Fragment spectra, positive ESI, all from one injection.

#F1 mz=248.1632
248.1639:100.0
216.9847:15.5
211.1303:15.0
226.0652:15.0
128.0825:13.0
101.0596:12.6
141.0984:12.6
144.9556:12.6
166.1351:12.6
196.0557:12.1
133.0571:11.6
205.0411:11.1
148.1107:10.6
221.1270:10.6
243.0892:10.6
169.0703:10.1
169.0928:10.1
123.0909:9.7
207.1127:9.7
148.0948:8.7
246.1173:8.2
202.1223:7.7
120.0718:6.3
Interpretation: Best ion formula, uncertain: C15H22NO2+. A better scan would help confirm this. RT 2.4 min.

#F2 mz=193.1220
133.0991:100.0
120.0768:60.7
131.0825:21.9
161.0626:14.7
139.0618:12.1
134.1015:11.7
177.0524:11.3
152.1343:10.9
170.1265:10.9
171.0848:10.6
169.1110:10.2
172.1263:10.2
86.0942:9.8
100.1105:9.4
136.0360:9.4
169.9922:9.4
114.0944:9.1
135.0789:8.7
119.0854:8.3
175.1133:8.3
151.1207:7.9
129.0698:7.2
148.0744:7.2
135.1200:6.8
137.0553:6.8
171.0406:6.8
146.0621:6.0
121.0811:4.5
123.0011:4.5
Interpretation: Small ions: 119.0854 C9H11+. RT 2.4 min.

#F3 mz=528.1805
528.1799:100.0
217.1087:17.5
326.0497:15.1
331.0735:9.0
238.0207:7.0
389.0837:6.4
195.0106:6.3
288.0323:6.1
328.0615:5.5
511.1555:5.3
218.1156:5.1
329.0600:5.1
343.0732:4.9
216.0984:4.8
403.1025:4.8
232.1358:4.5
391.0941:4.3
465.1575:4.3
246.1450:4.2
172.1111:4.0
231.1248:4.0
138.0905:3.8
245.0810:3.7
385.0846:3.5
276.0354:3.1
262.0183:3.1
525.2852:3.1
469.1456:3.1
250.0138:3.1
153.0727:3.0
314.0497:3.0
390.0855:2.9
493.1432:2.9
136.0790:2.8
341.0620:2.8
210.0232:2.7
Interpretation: Neutral losses: H2O + NH3 to 493.1432. Small ions: 172.1111 C12H14N+. Formula candidates: C23H34N3O7S2+, score 0.13. RT 2.5 min.

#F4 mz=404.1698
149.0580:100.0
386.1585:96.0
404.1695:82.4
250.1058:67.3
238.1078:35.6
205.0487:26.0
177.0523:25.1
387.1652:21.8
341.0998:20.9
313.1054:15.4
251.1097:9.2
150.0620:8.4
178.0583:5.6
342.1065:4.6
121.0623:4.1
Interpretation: Neutral losses: H2O to 386.1585, C3H9NO2 to 313.1054. Main product ions: 386.1585 C21H24NO6+, 250.1058 C13H16NO4+, 238.1078 C12H16NO4+. Ion formula C21H26NO7+; adduct and structure open. (p = 0.99). RT 2.6 min.

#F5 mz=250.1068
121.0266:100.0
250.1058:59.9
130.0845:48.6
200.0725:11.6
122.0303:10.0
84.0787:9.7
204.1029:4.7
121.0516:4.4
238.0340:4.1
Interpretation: Best ion formula, uncertain: C13H16NO4+. A better scan would help confirm this. Some main peaks are unassigned, so the spectrum may be mixed. RT 2.6 min.

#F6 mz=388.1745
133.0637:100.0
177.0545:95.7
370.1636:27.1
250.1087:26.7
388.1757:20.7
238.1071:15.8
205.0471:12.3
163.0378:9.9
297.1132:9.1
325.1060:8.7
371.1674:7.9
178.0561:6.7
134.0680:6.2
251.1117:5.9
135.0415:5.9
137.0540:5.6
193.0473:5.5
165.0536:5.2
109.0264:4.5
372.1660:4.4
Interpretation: Neutral losses: H2O to 370.1636. Main product ions: 370.1636 C21H24NO5+, 238.1071 C12H16NO4+, 177.0545 C10H9O3+, 133.0637 C9H9O+. Best ion formula, uncertain: C21H26NO6+. (p = 0.79). RT 2.8 min.

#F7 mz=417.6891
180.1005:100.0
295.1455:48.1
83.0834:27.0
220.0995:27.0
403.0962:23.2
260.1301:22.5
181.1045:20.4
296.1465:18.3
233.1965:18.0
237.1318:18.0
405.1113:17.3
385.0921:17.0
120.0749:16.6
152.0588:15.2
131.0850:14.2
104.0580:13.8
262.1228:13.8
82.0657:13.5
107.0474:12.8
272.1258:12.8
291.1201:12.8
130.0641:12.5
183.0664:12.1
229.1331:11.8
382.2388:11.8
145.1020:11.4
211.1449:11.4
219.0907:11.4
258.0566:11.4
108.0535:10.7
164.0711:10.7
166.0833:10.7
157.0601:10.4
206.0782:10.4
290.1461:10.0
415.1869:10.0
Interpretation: Small ions: 131.0850 C10H11+, 130.0641 C9H8N+, 82.0657 C5H8N+. RT 2.8 min.

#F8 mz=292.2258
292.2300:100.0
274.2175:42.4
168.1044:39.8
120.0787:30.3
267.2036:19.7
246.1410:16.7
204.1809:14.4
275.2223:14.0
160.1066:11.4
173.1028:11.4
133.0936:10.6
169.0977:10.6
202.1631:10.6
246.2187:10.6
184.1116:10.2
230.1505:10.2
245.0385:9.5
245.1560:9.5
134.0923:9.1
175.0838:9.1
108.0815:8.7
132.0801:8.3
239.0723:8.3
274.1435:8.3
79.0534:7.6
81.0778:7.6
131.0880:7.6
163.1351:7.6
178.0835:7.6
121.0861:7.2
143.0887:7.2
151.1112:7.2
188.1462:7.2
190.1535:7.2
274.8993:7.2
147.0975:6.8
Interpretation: Neutral losses: CH2O2 to 246.2187. Small ions: 132.0801 C9H10N+, 79.0534 C6H7+. RT 3.0 min.

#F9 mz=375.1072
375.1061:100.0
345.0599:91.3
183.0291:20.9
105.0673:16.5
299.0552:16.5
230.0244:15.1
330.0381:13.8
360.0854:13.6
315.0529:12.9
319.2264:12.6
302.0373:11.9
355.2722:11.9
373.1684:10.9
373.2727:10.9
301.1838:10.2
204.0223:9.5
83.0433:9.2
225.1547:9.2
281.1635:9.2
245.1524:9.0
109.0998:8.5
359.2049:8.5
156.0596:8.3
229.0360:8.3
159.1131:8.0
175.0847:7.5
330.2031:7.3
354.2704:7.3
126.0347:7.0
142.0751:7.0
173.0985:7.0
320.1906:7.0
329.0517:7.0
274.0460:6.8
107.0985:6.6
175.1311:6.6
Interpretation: Assigned ions: 345.0599 C17H13O8+, 299.0552 C16H11O6+, 183.0291 C8H7O5+, 109.0998 C8H13+. Likely formula C19H18O8 ([M+H]+, ion C19H19O8+). RT 3.0 min.

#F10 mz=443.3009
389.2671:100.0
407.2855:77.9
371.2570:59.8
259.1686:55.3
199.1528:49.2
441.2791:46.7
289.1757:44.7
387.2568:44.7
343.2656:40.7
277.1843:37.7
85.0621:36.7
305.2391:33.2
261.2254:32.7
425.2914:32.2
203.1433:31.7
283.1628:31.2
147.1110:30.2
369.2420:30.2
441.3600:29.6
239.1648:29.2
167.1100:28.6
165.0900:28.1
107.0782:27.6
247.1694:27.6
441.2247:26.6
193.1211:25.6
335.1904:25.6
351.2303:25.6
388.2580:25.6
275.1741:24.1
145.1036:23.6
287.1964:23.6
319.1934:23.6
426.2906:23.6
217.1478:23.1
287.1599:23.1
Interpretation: Neutral losses: 3 H2O to 389.2671. Fragments: 389.2671 C24H37O4+, 371.2570 C24H35O3+, 203.1433 C14H19O+. Best ion formula, uncertain: C24H43O7+. Some main peaks are unassigned, so the spectrum may be mixed. RT 3.3 min.

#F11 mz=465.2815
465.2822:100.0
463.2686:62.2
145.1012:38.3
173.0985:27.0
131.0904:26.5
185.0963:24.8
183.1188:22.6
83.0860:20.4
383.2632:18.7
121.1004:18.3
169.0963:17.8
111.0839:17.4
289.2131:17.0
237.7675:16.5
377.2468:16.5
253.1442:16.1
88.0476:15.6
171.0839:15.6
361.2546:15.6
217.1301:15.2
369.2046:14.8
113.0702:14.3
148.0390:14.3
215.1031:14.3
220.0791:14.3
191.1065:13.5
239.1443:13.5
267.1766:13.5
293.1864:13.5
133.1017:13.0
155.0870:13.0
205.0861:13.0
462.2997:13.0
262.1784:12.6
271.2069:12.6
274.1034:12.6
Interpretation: Best ion formula, uncertain: C26H41O7+. A better scan would help confirm this. RT 3.4 min.

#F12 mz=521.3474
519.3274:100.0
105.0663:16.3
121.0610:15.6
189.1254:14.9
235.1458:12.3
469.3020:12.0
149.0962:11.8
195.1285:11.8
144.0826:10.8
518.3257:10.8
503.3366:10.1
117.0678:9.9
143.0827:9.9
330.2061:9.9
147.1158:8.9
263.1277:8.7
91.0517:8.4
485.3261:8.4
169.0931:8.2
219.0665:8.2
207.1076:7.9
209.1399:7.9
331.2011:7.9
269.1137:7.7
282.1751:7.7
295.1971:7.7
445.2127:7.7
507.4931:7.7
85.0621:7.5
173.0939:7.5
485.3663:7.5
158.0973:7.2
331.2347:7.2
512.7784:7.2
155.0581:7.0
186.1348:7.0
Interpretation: Neutral losses: H2O to 503.3366. Small ions: 149.0962 C10H13O+, 147.1158 C11H15+. RT 3.8 min.

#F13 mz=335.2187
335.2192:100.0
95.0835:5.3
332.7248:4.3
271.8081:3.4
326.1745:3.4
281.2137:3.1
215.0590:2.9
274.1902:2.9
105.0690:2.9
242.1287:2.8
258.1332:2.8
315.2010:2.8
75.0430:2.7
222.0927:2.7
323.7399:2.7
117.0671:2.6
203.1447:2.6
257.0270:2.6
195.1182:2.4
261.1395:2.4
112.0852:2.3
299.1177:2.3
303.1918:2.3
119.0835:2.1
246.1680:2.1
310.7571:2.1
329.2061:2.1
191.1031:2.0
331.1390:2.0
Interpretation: Neutral losses: CH4O to 303.1918. Fragment formulas: 105.0690 C8H9+, 75.0430 C3H7O2+. Best ion formula, uncertain: C18H32NaO4+. RT 4.2 min.

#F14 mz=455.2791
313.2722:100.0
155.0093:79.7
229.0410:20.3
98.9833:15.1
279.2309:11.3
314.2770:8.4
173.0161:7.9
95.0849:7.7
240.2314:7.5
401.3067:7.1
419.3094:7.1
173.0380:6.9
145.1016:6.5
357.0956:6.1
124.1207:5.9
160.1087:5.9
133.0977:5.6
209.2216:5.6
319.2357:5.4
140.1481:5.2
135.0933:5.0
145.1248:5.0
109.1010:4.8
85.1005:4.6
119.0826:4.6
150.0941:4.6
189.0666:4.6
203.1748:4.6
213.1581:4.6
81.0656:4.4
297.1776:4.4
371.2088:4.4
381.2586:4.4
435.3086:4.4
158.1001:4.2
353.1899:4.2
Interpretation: Tentatively the lipid LPG O-15:1 (C21H43O8P, [M+H]+). A better scan would help confirm this. (p = 0.53). RT 4.6 min.

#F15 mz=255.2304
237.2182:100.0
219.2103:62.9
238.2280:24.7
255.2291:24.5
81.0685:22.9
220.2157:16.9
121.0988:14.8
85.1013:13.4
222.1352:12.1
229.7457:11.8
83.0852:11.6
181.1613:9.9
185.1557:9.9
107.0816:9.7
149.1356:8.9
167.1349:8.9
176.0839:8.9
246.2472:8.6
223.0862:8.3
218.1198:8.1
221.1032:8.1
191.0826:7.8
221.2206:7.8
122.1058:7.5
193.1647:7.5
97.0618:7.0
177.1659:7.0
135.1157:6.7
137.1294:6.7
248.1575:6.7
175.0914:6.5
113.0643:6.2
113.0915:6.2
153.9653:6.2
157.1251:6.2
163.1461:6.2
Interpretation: Neutral losses: H2O to 237.2182. Best ion formula, uncertain: C16H31O2+. RT 4.7 min.

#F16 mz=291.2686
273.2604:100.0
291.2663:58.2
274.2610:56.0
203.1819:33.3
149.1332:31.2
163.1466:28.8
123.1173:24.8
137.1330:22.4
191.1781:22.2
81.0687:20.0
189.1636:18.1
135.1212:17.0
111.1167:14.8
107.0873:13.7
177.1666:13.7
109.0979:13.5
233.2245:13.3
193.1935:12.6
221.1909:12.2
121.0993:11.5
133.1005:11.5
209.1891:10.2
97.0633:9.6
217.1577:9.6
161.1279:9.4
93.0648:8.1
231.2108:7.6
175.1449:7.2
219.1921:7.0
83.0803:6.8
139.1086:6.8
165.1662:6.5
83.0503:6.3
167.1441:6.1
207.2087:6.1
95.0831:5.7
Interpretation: Ion formula C20H35O+; adduct and structure open. A better scan would help confirm this. RT 5.4 min.

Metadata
Species: Homo sapiens
Instrument: maXis
Material: feces
Clinical group: liver cirrhosis
Method: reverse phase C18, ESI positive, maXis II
Extract: methanol-water (1:1)
Project: twin study
